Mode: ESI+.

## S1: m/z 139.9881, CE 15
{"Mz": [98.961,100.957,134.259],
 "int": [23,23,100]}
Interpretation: Likely inorganic or metal-containing ion. A better scan would help confirm this. tR 661 s.

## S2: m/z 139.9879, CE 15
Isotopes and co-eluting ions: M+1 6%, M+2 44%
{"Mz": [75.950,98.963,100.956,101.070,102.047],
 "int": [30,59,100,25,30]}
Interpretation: Likely inorganic or metal-containing ion. A better scan would help confirm this. tR 683 s.

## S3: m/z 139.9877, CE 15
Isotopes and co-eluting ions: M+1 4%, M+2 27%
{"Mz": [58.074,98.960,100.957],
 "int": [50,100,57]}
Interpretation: Likely inorganic or metal-containing ion. A better scan would help confirm this. tR 683 s.

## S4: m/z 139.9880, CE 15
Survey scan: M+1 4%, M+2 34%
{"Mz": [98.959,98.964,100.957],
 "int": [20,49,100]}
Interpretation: Likely inorganic or metal-containing ion. A better scan would help confirm this. tR 680 s.

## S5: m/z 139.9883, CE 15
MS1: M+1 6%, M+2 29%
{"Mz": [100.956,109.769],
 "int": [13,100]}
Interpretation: Likely inorganic or metal-containing ion. A better scan would help confirm this. tR 674 s.

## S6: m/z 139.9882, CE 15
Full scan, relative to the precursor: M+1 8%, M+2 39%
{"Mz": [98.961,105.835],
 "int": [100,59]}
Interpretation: Likely inorganic or metal-containing ion. A better scan would help confirm this. tR 682 s.

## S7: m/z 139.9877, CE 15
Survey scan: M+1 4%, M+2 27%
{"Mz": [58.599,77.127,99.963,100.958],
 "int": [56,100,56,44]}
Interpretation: Likely inorganic or metal-containing ion. A better scan would help confirm this. tR 682 s.

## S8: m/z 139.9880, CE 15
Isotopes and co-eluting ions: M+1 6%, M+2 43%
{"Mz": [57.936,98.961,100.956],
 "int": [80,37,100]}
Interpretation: Likely inorganic or metal-containing ion. A better scan would help confirm this. tR 657 s.

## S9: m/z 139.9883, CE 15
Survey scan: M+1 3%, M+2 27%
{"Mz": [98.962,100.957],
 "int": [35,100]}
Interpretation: Likely inorganic or metal-containing ion. A better scan would help confirm this. tR 676 s.

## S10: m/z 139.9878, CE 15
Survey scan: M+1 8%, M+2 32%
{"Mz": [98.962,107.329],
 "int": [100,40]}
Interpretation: Likely inorganic or metal-containing ion. A better scan would help confirm this. tR 663 s.

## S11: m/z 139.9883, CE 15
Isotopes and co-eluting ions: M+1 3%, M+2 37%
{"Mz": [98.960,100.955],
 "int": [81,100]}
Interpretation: Likely inorganic or metal-containing ion. A better scan would help confirm this. tR 662 s.

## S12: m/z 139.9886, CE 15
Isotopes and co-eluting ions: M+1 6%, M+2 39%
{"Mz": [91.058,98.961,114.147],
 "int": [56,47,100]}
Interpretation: Likely inorganic or metal-containing ion. A better scan would help confirm this. tR 660 s.

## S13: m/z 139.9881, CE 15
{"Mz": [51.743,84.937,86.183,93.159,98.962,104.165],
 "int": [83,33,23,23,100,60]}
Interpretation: Likely inorganic or metal-containing ion. A better scan would help confirm this. tR 661 s.

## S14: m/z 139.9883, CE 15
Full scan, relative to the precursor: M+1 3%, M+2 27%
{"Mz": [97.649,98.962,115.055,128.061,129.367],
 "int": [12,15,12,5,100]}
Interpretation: Likely inorganic or metal-containing ion. A better scan would help confirm this. tR 676 s.

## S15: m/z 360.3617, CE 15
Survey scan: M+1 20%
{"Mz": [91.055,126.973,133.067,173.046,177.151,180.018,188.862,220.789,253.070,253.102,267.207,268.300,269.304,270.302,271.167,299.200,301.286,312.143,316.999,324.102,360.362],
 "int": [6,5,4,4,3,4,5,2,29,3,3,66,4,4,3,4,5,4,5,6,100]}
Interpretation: Tentatively Cetalkonium, CCCCCCCCCCCCCCCC[N+](C)(C)Cc1ccccc1 or a related isomer (C25H46N, [M]+). Likely class: Benzene and substituted derivatives. tR 674 s.
Candidates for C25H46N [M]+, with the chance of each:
- Cetalkonium, CCCCCCCCCCCCCCCC[N+](C)(C)Cc1ccccc1 54%
- benzyl-diethyl-tetradecylazanium, CCCCCCCCCCCCCC[N+](CC)(CC)Cc1ccccc1 3%
- something else 43%
Fragment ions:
- 360.362 C25H46N+ (precursor)
- 301.286 C22H37+ (C3H9N lost)
- 268.300 C18H38N+ (C7H8 lost)
- 91.055 C7H7+

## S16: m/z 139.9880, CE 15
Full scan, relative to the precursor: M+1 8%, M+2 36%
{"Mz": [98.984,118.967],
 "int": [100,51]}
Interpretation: Likely inorganic or metal-containing ion. A better scan would help confirm this. tR 678 s.

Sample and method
Mass spectrometer: Waters SYNAPT G2-S
